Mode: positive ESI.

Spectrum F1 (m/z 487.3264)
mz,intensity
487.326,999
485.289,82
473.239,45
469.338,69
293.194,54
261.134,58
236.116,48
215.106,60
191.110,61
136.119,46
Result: Tentative composition C24H48NaO8+. This ion alone may not settle the call. Retention time: 5.4 min.

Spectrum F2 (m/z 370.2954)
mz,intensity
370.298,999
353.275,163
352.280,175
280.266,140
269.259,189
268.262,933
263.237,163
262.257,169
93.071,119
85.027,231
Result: Tentative composition C21H40NO4+. Retention time: 5.4 min.

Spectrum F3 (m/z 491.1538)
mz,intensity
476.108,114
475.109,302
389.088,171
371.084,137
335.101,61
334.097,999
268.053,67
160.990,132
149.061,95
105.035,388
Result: Tentative composition C24H27O11+. A better scan would help confirm this. Much of the strong signal is not assigned to this ion. Retention time: 5.5 min.

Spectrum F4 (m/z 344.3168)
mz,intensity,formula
326.304,242,C20H40NO2+ (H2O lost)
309.308,210,
308.293,999,C20H38NO+ (2 H2O lost)
292.271,106,
288.268,150,
278.288,200,
240.231,123,C15H30NO+ (C5H12O2 lost)
225.221,290,C15H29O+ (C5H13NO2 lost)
163.082,168,
153.031,120,
Result: Tentative composition C20H42NO3+. Retention time: 5.5 min.

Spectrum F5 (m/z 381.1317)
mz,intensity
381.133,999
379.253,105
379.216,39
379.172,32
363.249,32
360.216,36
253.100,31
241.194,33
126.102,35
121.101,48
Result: Tentative composition C20H22NaO6+. A better scan would help confirm this. Retention time: 5.5 min.

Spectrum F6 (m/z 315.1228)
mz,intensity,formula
313.321,252,
299.249,50,
297.207,150,
271.173,60,
269.260,88,
268.268,194,
160.105,59,
149.059,999,C9H9O2+ (C9H10O3 lost)
127.112,53,
97.065,64,C6H9O+
Result: Tentative composition C18H19O5+. Retention time: 5.5 min.
Chance of each structure for C18H18O5 [M+H]+: 14% Diethylene glycol dibenzoate, O=C(OCCOCCOC(=O)c1ccccc1)c1ccccc1; 86% other

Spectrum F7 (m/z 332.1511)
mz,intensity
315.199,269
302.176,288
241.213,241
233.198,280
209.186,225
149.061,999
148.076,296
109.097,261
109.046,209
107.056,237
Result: Tentative composition C18H22NO5+. A better scan would help confirm this. Much of the strong signal is not assigned to this ion. Retention time: 5.5 min.

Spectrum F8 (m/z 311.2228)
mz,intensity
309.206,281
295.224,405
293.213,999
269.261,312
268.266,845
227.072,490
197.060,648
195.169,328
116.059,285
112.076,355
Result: The ion is C18H31O4+. A better scan would help confirm this. Much of the strong signal is not assigned to this ion. Retention time: 5.5 min.

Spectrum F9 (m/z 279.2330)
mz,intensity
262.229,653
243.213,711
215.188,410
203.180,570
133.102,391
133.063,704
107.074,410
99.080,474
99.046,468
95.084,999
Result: The ion is C18H31O2+. A better scan would help confirm this. Retention time: 5.5 min.

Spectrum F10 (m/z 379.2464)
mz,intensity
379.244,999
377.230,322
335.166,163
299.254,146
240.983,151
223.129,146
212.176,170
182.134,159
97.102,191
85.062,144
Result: Tentative composition C20H36NaO5+. This ion alone may not settle the call. Retention time: 5.5 min.

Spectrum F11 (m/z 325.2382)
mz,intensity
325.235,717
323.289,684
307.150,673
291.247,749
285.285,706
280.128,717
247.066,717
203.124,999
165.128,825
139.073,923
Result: Not annotated. Retention time: 5.5 min.

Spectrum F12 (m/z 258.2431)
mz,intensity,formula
258.243,999,precursor
241.234,57,
241.148,21,
240.233,239,C15H30NO+ (H2O lost)
207.134,18,
183.174,15,C12H23O+ (C3H9NO lost)
177.128,17,
155.139,30,
95.086,23,C7H11+ (C8H21NO2 lost)
76.077,128,C3H10NO+ (C12H22O lost)
Result: The ion is C15H32NO2+. A better scan would help confirm this. Retention time: 5.5 min.
Chance of each structure for C15H31NO2 [M+H]+: 16% tradecamide, CN(C)C(=O)CCCCCCCCCCCCO; 5% N-(3-hydroxypropyl)dodecanamide, CCCCCCCCCCCC(=O)NCCCO; 5% Lauric isopropanolamide, CCCCCCCCCCCC(=O)NCC(C)O; 74% other

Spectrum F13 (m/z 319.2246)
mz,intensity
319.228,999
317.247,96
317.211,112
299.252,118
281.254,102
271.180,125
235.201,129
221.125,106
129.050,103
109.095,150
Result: Tentative composition C20H31O3+. A better scan would help confirm this. Retention time: 5.6 min.

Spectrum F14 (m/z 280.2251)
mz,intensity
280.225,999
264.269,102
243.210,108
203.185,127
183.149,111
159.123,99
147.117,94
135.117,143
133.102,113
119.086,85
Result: Tentative composition C17H30NO2+. A better scan would help confirm this. Retention time: 5.6 min.

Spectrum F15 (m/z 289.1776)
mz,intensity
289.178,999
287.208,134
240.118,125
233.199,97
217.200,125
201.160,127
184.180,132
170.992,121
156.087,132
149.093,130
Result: The ion is C16H26NaO3+. This ion alone may not settle the call. Retention time: 5.6 min.

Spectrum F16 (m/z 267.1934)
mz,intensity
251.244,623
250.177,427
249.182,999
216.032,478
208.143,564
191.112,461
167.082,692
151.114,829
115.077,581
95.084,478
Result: The ion is C16H27O3+. A better scan would help confirm this. Retention time: 5.6 min.

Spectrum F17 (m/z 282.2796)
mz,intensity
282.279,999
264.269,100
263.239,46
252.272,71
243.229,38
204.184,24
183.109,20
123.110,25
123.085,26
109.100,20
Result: Likely formula C18H35NO ([M+H]+, ion C18H36NO+). Retention time: 5.6 min.

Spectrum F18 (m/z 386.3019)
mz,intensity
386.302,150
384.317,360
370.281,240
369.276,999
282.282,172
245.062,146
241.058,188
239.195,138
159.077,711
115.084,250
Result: Likely formula C20H39N3O4 ([M+H]+, ion C20H40N3O4+). Retention time: 5.6 min.

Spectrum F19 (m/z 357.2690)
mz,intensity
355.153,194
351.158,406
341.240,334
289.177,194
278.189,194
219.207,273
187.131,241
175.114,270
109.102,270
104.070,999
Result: Low-mass fragments fit 109.102 C8H13+, 104.070 C4H10NO2+. Retention time: 5.6 min.

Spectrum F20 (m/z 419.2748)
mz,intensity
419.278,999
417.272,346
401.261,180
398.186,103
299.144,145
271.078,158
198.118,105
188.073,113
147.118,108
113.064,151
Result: Tentative composition C25H39O5+. A better scan would help confirm this. Retention time: 5.6 min.

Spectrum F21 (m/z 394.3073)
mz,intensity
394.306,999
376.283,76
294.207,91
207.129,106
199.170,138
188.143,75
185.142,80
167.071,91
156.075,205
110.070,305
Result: The ion is C22H40N3O3+. A better scan would help confirm this. Retention time: 5.6 min.

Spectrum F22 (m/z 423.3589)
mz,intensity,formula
423.361,333,precursor
421.271,26,
421.238,12,
364.261,12,
335.219,12,
327.250,19,
322.306,14,
321.298,203,
320.295,999,C21H38NO+ (C4H9NO2 lost)
263.243,14,
Result: Tentative composition C25H47N2O3+. A better scan would help confirm this. Retention time: 5.6 min.
Chance of each structure: 27% CCCCCCC(O)CC=CCCCCCCCC(=O)NCCC[N+](C)(C)CC(=O)[O-] as [M+H-H2O]+; 6% CCCCCC=CCC=CCCCCCCCC(=O)NCCC[N+](C)(C)CC(=O)[O-] as [M+H]+; 67% other

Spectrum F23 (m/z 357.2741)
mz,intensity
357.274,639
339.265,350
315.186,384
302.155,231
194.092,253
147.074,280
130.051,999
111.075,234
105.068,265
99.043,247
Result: Tentative composition C19H37N2O4+. Retention time: 5.6 min.

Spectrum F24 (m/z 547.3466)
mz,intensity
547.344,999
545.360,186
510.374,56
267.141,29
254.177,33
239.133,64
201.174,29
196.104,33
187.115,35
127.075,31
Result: The ion is C26H52NaO10+. This ion alone may not settle the call. Retention time: 5.7 min.

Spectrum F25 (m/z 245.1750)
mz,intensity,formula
245.172,396,
231.156,144,
218.148,203,
217.144,999,C11H21O4+ (C2H4 lost)
172.141,106,
171.141,172,
125.095,156,C8H13O+ (C5H12O3 lost)
107.087,78,C8H11+ (C5H14O4 lost)
89.063,81,
86.094,85,
Result: Likely formula C13H24O4 ([M+H]+, ion C13H25O4+). Likely class: Fatty Acyls. A better scan would help confirm this. Retention time: 5.7 min.
Chance of each structure for C13H24O4 [M+H]+: 11% Diethyl azelate, CCOC(=O)CCCCCCCC(=O)OCC; 5% diethyl 2-hexylpropanedioate, CCCCCCC(C(=O)OCC)C(=O)OCC; 84% other

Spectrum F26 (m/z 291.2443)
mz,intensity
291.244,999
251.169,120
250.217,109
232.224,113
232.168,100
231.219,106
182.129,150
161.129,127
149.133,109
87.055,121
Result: The ion is C18H31N2O+. A better scan would help confirm this. Retention time: 5.7 min.

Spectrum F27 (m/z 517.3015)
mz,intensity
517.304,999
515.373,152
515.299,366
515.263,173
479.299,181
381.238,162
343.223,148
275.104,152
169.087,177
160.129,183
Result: Tentative composition C23H49O10S+. A better scan would help confirm this. Retention time: 5.7 min.

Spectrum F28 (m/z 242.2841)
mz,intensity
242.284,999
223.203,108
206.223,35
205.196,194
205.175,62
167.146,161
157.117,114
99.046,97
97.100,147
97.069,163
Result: Tentative composition C16H36N+. Retention time: 5.7 min.

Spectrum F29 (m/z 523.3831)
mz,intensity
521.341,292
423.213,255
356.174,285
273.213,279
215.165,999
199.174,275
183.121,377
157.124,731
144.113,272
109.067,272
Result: Tentative composition C27H55O9+. A better scan would help confirm this. Much of the strong signal is not assigned to this ion. Retention time: 5.7 min.

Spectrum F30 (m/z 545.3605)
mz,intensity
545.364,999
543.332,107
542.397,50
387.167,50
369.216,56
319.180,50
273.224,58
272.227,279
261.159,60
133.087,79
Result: Tentative composition C27H54NaO9+. This ion alone may not settle the call. Retention time: 5.7 min.

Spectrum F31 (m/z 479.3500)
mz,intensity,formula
479.349,683,precursor
477.290,219,
459.280,77,
351.156,84,
297.302,213,
296.295,999,C19H38NO+ (C5H13NO4S lost)
243.034,82,
241.034,180,
211.132,82,C12H19O3+
83.092,88,
Result: Likely CCCCCCCCCCCCCCCC(=O)NCCC[N+](C)(C)CC(O)CS(=O)(=O)[O-] or a close isomer (C24H50N2O5S, [M+H]+). A better scan would help confirm this. Retention time: 5.8 min.
Chance of each structure for C24H50N2O5S [M+H]+: 74% CCCCCCCCCCCCCCCC(=O)NCCC[N+](C)(C)CC(O)CS(=O)(=O)[O-]; 26% other

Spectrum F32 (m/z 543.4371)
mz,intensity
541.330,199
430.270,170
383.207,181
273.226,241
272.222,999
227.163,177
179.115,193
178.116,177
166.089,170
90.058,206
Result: Tentative composition C30H59N2O6+. A better scan would help confirm this. Retention time: 5.8 min.

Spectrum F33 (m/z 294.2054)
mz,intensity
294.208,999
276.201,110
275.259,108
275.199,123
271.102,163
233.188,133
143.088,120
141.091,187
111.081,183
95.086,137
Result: The ion is C17H28NO3+. Retention time: 5.8 min.

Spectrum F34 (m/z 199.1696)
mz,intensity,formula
199.168,222,precursor
181.158,999,C12H21O+ (H2O lost)
163.150,401,
141.129,150,C9H17O+ (C3H6O lost)
137.128,138,
111.117,182,C8H15+ (C4H8O2 lost)
95.086,215,C7H11+ (C5H12O2 lost)
85.100,134,
85.065,136,C5H9O+ (C7H14O lost)
82.074,140,
Result: Tentatively 5-Dodecanolide, CCCCCCCC1CCCC(=O)O1 or a related isomer (C12H22O2, [M+H]+). Likely class: Lactones. Retention time: 5.8 min.
Chance of each structure for C12H22O2 [M+H]+: 34% 5-Dodecanolide, CCCCCCCC1CCCC(=O)O1; 7% 9-butyloxonan-2-one, CCCCC1CCCCCCC(=O)O1; 5% 6-hexyl-4-methyloxan-2-one, CCCCCCC1CC(C)CC(=O)O1; 3% gamma-Dodecalactone, CCCCCCCCC1CCC(=O)O1; 51% other

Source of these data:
Organism or sample type: Homo sapiens
Instrument: maXis
Preparation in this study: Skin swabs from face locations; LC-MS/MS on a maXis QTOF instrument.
This injection: time: day 1, 0 hours after first use; treatment: Colgate facial cleanser; material: facial skin swab
Dataset: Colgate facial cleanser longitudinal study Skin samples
